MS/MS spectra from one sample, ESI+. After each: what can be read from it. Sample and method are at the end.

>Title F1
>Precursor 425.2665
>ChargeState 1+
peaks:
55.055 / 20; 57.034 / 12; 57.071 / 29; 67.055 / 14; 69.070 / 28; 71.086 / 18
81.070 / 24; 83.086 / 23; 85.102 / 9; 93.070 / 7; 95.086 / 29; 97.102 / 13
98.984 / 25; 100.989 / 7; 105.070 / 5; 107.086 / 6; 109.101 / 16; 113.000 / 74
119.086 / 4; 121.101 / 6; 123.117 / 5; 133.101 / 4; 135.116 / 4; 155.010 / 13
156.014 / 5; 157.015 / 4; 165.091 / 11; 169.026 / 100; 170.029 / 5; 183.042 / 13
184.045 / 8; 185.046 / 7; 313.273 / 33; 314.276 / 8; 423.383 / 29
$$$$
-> Tentatively CCCCCCCCCCCCCCCC(=O)OCC(O)COP(=O)(O)OC or a related isomer (C20H41O7P, [M+H]+). tR 3.3 min.
Candidates for C20H41O7P [M+H]+, with the chance of each: CCCCCCCCCCCCCCCC(=O)OCC(O)COP(=O)(O)OC, p=0.64 | CCCCCCCCCCCCCCCC(=O)OC(CO)COP(=O)(O)OC (in silico), p=0.03 | something else, p=0.33
Peak formulas, by exact mass: m/z 55.055 C4H7+ | m/z 57.034 C3H5O+ | m/z 57.071 C4H9+ | m/z 67.055 C5H7+ | m/z 69.070 C5H9+ | m/z 71.086 C5H11+ | m/z 81.070 C6H9+ | m/z 83.086 C6H11+ | m/z 85.102 C6H13+ | m/z 93.070 C7H9+ | m/z 95.086 C7H11+ | m/z 97.102 C7H13+ | m/z 98.984 H4O4P+ | m/z 105.070 C8H9+ | m/z 107.086 C8H11+ | m/z 109.101 C8H13+ | m/z 113.000 CH6O4P+ | m/z 119.086 C9H11+ | m/z 121.101 C9H13+ | m/z 123.117 C9H15+ | m/z 133.101 C10H13+ | m/z 135.116 C10H15+ | m/z 155.010 C3H8O5P+ | m/z 165.091 C10H13O2+ | m/z 169.026 C4H10O5P+ | m/z 183.042 C5H12O5P+ | m/z 313.273 C19H37O3+

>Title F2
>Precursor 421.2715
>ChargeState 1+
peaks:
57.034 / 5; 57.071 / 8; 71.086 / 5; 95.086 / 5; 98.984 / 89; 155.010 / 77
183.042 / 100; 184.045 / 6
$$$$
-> Tentative composition C21H42O6P+. tR 3.3 min.
Peak formulas, by exact mass: m/z 57.034 C3H5O+ | m/z 57.071 C4H9+ | m/z 71.086 C5H11+ | m/z 95.086 C7H11+ | m/z 98.984 H4O4P+ | m/z 155.010 C3H8O5P+ | m/z 183.042 C5H12O5P+

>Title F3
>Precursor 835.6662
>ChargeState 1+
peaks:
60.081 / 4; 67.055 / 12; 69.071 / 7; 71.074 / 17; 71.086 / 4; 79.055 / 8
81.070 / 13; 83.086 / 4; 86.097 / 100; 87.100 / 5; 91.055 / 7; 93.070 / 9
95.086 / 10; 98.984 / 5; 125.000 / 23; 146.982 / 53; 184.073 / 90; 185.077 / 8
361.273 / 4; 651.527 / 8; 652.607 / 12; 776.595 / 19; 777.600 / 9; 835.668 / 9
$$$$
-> Tentative composition C47H93N2NaO6P+. tR 3.3 min.
Peak formulas, by exact mass: m/z 60.081 C3H10N+ | m/z 67.055 C5H7+ | m/z 69.071 C5H9+ | m/z 71.086 C5H11+ | m/z 79.055 C6H7+ | m/z 81.070 C6H9+ | m/z 83.086 C6H11+ | m/z 86.097 C5H12N+ | m/z 91.055 C7H7+ | m/z 93.070 C7H9+ | m/z 95.086 C7H11+ | m/z 146.982 C2H5NaO4P+ | m/z 776.595 C44H84NNaO6P+ (loss of C3H9N) | m/z 835.668 C47H93N2NaO6P+ (precursor)

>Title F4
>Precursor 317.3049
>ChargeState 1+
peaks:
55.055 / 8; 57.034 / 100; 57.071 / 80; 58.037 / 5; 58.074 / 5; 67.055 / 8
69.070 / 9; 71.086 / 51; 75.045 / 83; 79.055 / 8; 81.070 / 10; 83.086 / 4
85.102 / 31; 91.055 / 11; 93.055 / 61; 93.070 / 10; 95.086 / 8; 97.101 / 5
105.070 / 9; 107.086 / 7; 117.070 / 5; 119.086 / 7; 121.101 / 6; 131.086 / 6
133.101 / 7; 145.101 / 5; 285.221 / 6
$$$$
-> Likely the lipid MG O-16:0 (C19H40O3, [M+H]+). tR 3.3 min.
Peak formulas, by exact mass: m/z 55.055 C4H7+ | m/z 57.034 C3H5O+ | m/z 57.071 C4H9+ | m/z 67.055 C5H7+ | m/z 69.070 C5H9+ | m/z 71.086 C5H11+ | m/z 75.045 C3H7O2+ | m/z 79.055 C6H7+ | m/z 81.070 C6H9+ | m/z 83.086 C6H11+ | m/z 85.102 C6H13+ | m/z 93.055 C3H9O3+ | m/z 93.070 C7H9+ | m/z 95.086 C7H11+ | m/z 97.101 C7H13+ | m/z 107.086 C8H11+ | m/z 121.101 C9H13+

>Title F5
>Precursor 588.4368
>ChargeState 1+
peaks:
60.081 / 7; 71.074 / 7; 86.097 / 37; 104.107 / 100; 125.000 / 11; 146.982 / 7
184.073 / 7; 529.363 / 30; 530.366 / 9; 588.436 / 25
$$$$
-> Likely the lipid LPC O-22:0 (C30H64NO6P, [M+Na]+). tR 3.4 min.
Peak formulas, by exact mass: m/z 60.081 C3H10N+ | m/z 86.097 C5H12N+ | m/z 104.107 C5H14NO+ | m/z 146.982 C2H5NaO4P+ | m/z 529.363 C27H55NaO6P+ (loss of C3H9N) | m/z 588.436 C30H64NNaO6P+ (precursor)

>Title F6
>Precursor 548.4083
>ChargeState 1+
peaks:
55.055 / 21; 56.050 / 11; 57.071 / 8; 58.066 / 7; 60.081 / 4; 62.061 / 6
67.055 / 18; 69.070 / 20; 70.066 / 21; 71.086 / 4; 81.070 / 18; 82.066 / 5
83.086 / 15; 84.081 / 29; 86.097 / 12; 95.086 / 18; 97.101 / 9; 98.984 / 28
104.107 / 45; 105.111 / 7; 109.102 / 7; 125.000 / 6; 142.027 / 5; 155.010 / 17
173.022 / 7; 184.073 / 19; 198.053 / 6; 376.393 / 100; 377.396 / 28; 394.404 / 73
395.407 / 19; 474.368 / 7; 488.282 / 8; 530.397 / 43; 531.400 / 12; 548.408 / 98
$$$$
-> C29H59NO6P+; most likely C29H58NO6P as [M+H]+. No structure assigned. Class: Glycerophospholipids. tR 3.3 min.
Peak formulas, by exact mass: m/z 55.055 C4H7+ | m/z 56.050 C3H6N+ | m/z 57.071 C4H9+ | m/z 58.066 C3H8N+ | m/z 60.081 C3H10N+ | m/z 62.061 C2H8NO+ | m/z 67.055 C5H7+ | m/z 69.070 C5H9+ | m/z 70.066 C4H8N+ | m/z 71.086 C5H11+ | m/z 81.070 C6H9+ | m/z 82.066 C5H8N+ | m/z 83.086 C6H11+ | m/z 84.081 C5H10N+ | m/z 86.097 C5H12N+ | m/z 95.086 C7H11+ | m/z 97.101 C7H13+ | m/z 98.984 H4O4P+ | m/z 104.107 C5H14NO+ | m/z 109.102 C8H13+ | m/z 125.000 C2H6O4P+ | m/z 142.027 C2H9NO4P+ | m/z 155.010 C3H8O5P+ | m/z 173.022 C3H10O6P+ | m/z 184.073 C5H15NO4P+ | m/z 198.053 C5H13NO5P+ | m/z 376.393 C26H50N+ | m/z 394.404 C26H52NO+ | m/z 530.397 C29H57NO5P+ (loss of H2O) | m/z 548.408 C29H59NO6P+ (precursor)

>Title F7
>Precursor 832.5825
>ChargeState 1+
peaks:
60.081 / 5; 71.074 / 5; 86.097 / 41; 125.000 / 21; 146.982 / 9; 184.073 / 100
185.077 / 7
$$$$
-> Tentative composition C46H84NNaO8P+. Class: Glycerophospholipids. tR 3.4 min.
Peak formulas, by exact mass: m/z 60.081 C3H10N+ | m/z 86.097 C5H12N+ | m/z 146.982 C2H5NaO4P+

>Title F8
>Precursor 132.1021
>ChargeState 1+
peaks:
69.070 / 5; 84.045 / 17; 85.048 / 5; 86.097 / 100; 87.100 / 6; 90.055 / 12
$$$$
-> Tentatively Leucine, CC(C)CC(N)C(=O)O or a related isomer (C6H13NO2, [M+H]+). Class: Carboxylic acids and derivatives. tR 3.3 min.
Candidates for C6H13NO2 [M+H]+, with the chance of each: Leucine, CC(C)CC(N)C(=O)O, p=0.65 | Isoleucine, CCC(C)C(N)C(=O)O, p=0.05 | something else, p=0.30
Peak formulas, by exact mass: m/z 69.070 C5H9+ (loss of CH5NO2) | m/z 84.045 C4H6NO+ (loss of C2H8O) | m/z 86.097 C5H12N+ (loss of CH2O2) | m/z 90.055 C3H8NO2+ (loss of C3H6)

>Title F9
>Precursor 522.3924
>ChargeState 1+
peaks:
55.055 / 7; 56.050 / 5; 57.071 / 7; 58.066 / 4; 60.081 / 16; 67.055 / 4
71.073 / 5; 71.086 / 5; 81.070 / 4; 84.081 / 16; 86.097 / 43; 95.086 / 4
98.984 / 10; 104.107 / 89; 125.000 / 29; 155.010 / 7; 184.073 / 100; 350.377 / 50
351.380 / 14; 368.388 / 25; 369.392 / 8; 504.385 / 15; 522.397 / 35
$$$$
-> Tentatively the lipid LPC O-19:1 (C27H56NO6P, [M+H]+). tR 3.3 min.
Peak formulas, by exact mass: m/z 55.055 C4H7+ | m/z 56.050 C3H6N+ | m/z 57.071 C4H9+ | m/z 58.066 C3H8N+ | m/z 60.081 C3H10N+ | m/z 67.055 C5H7+ | m/z 71.086 C5H11+ | m/z 81.070 C6H9+ | m/z 84.081 C5H10N+ | m/z 86.097 C5H12N+ | m/z 95.086 C7H11+ | m/z 98.984 H4O4P+ | m/z 104.107 C5H14NO+ | m/z 125.000 C2H6O4P+ | m/z 155.010 C3H8O5P+ | m/z 184.073 C5H15NO4P+ | m/z 350.377 C24H48N+ | m/z 368.388 C24H50NO+ | m/z 504.385 C27H55NO5P+ (loss of H2O) | m/z 522.397 C27H57NO6P+ (precursor)

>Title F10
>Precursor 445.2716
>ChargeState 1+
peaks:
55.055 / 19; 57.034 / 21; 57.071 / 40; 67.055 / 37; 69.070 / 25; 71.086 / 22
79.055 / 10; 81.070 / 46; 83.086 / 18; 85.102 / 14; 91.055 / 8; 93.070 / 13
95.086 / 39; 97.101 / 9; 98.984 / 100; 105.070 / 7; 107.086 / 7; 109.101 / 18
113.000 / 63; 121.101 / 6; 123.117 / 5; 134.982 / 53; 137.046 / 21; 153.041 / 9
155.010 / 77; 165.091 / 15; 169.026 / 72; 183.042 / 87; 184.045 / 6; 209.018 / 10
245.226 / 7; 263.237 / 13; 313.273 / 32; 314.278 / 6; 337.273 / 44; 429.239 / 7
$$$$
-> Tentative composition C23H42O6P+. This ion alone may not settle the call. tR 3.3 min.
Peak formulas, by exact mass: m/z 55.055 C4H7+ | m/z 57.034 C3H5O+ | m/z 57.071 C4H9+ | m/z 67.055 C5H7+ | m/z 69.070 C5H9+ | m/z 71.086 C5H11+ | m/z 79.055 C6H7+ | m/z 81.070 C6H9+ | m/z 83.086 C6H11+ | m/z 85.102 C6H13+ | m/z 91.055 C7H7+ | m/z 93.070 C7H9+ | m/z 95.086 C7H11+ | m/z 97.101 C7H13+ | m/z 98.984 H4O4P+ | m/z 105.070 C8H9+ | m/z 107.086 C8H11+ | m/z 109.101 C8H13+ | m/z 113.000 CH6O4P+ | m/z 121.101 C9H13+ | m/z 123.117 C9H15+ | m/z 155.010 C3H8O5P+ | m/z 165.091 C10H13O2+ | m/z 169.026 C4H10O5P+ | m/z 183.042 C5H12O5P+ | m/z 245.226 C18H29+ | m/z 263.237 C18H31O+ | m/z 313.273 C19H37O3+ | m/z 337.273 C21H37O3+ | m/z 429.239 C22H38O6P+ (loss of CH4)

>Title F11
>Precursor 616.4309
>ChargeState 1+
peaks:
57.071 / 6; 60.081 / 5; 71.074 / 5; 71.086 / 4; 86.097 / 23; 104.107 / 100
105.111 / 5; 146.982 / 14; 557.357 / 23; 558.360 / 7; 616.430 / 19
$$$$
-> C31H64NNaO7P+; most likely C31H64NO7P as [M+Na]+. No structure assigned. Class: Glycerophospholipids. tR 3.4 min.
Peak formulas, by exact mass: m/z 57.071 C4H9+ | m/z 60.081 C3H10N+ | m/z 71.086 C5H11+ | m/z 86.097 C5H12N+ | m/z 104.107 C5H14NO+ | m/z 146.982 C2H5NaO4P+ | m/z 557.357 C28H55NaO7P+ (loss of C3H9N) | m/z 616.430 C31H64NNaO7P+ (precursor)

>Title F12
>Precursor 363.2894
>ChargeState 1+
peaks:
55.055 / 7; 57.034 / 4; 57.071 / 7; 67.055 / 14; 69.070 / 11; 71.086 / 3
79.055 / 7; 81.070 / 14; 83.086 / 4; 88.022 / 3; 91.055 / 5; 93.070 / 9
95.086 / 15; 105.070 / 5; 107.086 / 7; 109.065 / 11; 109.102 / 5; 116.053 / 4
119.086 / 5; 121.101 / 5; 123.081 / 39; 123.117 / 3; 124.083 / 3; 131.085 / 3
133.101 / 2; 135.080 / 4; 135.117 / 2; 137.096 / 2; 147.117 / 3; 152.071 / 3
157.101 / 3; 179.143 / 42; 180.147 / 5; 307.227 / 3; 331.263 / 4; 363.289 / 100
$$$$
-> Tentatively methyl 11-(3,4-dimethyl-5-pentylfuran-2-yl)undec-10-enoate, CCCCCc1oc(C=CCCCCCCCCC(=O)OC)c(C)c1C or a related isomer (C23H38O3, [M+H]+). tR 3.3 min.
Candidates for C23H38O3 [M+H]+, with the chance of each: methyl 11-(3,4-dimethyl-5-pentylfuran-2-yl)undec-10-enoate, CCCCCc1oc(C=CCCCCCCCCC(=O)OC)c(C)c1C, p=0.55 | something else, p=0.45
Peak formulas, by exact mass: m/z 55.055 C4H7+ | m/z 57.034 C3H5O+ | m/z 57.071 C4H9+ | m/z 67.055 C5H7+ | m/z 69.070 C5H9+ | m/z 71.086 C5H11+ | m/z 79.055 C6H7+ | m/z 81.070 C6H9+ | m/z 83.086 C6H11+ | m/z 91.055 C7H7+ | m/z 93.070 C7H9+ | m/z 95.086 C7H11+ | m/z 105.070 C8H9+ | m/z 107.086 C8H11+ | m/z 109.065 C7H9O+ | m/z 109.102 C8H13+ | m/z 119.086 C9H11+ | m/z 121.101 C9H13+ | m/z 123.081 C8H11O+ | m/z 123.117 C9H15+ | m/z 131.085 C10H11+ | m/z 133.101 C10H13+ | m/z 135.080 C9H11O+ | m/z 135.117 C10H15+ | m/z 137.096 C9H13O+ | m/z 147.117 C11H15+ | m/z 157.101 C12H13+ | m/z 179.143 C12H19O+ | m/z 307.227 C19H31O3+ (loss of C4H8) | m/z 331.263 C22H35O2+ (loss of CH4O) | m/z 363.289 C23H39O3+ (precursor)

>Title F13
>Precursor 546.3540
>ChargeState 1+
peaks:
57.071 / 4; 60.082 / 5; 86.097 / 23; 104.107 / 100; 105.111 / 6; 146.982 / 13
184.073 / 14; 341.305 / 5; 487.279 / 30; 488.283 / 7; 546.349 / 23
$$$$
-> C26H54NNaO7P+; most likely C26H54NO7P as [M+Na]+. No structure assigned. Class: Glycerophospholipids. tR 3.3 min.
Peak formulas, by exact mass: m/z 57.071 C4H9+ | m/z 60.082 C3H10N+ | m/z 86.097 C5H12N+ | m/z 104.107 C5H14NO+ | m/z 146.982 C2H5NaO4P+ | m/z 341.305 C21H41O3+ | m/z 487.279 C23H45NaO7P+ (loss of C3H9N) | m/z 546.349 C26H54NNaO7P+ (precursor)

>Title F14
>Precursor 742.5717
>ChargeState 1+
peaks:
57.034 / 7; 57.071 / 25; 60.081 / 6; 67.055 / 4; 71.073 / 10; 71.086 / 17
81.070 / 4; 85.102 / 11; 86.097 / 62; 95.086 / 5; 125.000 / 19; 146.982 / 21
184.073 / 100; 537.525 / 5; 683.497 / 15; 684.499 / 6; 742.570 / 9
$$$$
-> Tentative composition C40H82NNaO7P+. tR 3.4 min.
Peak formulas, by exact mass: m/z 57.034 C3H5O+ | m/z 57.071 C4H9+ | m/z 60.081 C3H10N+ | m/z 67.055 C5H7+ | m/z 71.086 C5H11+ | m/z 81.070 C6H9+ | m/z 85.102 C6H13+ | m/z 86.097 C5H12N+ | m/z 95.086 C7H11+ | m/z 146.982 C2H5NaO4P+ | m/z 537.525 C35H69O3+ | m/z 683.497 C37H73NaO7P+ (loss of C3H9N) | m/z 742.570 C40H82NNaO7P+ (precursor)

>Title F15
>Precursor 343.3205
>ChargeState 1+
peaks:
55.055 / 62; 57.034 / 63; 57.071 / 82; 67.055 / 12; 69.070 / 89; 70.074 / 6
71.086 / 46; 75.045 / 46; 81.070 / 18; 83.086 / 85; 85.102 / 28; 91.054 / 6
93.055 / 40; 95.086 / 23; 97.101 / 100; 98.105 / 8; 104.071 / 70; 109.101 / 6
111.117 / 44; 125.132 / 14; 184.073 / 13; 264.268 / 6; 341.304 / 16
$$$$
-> Likely the lipid MG O-18:1 (C21H42O3, [M+H]+). tR 3.4 min.
Peak formulas, by exact mass: m/z 55.055 C4H7+ | m/z 57.034 C3H5O+ | m/z 57.071 C4H9+ | m/z 67.055 C5H7+ | m/z 69.070 C5H9+ | m/z 71.086 C5H11+ | m/z 75.045 C3H7O2+ | m/z 81.070 C6H9+ | m/z 83.086 C6H11+ | m/z 85.102 C6H13+ | m/z 91.054 C7H7+ | m/z 93.055 C3H9O3+ | m/z 95.086 C7H11+ | m/z 97.101 C7H13+ | m/z 109.101 C8H13+ | m/z 111.117 C8H15+ | m/z 125.132 C9H17+

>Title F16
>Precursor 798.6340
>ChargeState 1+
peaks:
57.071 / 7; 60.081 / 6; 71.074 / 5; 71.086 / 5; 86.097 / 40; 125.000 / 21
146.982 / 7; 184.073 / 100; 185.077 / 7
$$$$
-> Likely the lipid PC O-38:3 (C46H88NO7P, [M+H]+). A better scan would help confirm this. tR 3.4 min.
Peak formulas, by exact mass: m/z 57.071 C4H9+ | m/z 60.081 C3H10N+ | m/z 71.086 C5H11+ | m/z 86.097 C5H12N+ | m/z 125.000 C2H6O4P+ | m/z 184.073 C5H15NO4P+

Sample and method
Organism or sample type: Mus musculus
MS platform: Q Exactive Plus
Treatment: none (uninfected)
Time: 10 days of treatment
Health: uninfected
Material: large intestine tissue
Intestine segment position: B
Title: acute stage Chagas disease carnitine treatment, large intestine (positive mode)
